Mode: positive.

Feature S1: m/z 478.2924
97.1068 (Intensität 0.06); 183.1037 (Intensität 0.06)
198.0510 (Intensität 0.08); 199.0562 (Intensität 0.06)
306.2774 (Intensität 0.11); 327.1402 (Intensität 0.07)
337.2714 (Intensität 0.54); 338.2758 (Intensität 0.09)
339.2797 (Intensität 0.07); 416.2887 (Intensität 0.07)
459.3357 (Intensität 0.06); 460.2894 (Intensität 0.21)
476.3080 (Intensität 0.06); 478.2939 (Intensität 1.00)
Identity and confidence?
Ion formula probably C23H45NO7P+. Likely class: Glycerophospholipids. Estimated probability 0.75. RT = 5.7 min.
Peak formulas, by exact mass: m/z 478.2939 C23H45NO7P+ (precursor) | m/z 337.2714 C21H37O3+ | m/z 306.2774 C20H36NO+ | m/z 198.0510 C5H13NO5P+ | m/z 183.1037 C13H13N+•

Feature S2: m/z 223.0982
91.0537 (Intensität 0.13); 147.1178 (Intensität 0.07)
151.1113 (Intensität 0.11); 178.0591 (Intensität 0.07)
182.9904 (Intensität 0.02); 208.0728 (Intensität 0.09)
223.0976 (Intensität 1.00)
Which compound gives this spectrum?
Low-mass fragments fit 147.1178 C11H15+, 91.0537 C7H7+. Often a marker: 91.0537 (benzyl or tropylium); isomers are possible. No confident formula. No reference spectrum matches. RT = 2.6 min

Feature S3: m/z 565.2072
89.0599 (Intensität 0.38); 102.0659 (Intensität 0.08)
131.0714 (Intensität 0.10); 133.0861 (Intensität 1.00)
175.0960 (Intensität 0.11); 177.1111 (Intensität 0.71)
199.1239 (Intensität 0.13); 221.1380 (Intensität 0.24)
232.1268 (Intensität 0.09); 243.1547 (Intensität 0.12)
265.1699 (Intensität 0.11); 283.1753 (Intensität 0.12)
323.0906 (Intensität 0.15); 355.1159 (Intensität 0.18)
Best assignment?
Low-mass fragments fit 89.0599 C4H9O2+. Often a marker: 89.0599 (polyethylene glycol unit); isomers are possible. No confident formula. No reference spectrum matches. RT = 4.0 min

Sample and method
Source: Homo sapiens
Acquired on: maXis
Preparation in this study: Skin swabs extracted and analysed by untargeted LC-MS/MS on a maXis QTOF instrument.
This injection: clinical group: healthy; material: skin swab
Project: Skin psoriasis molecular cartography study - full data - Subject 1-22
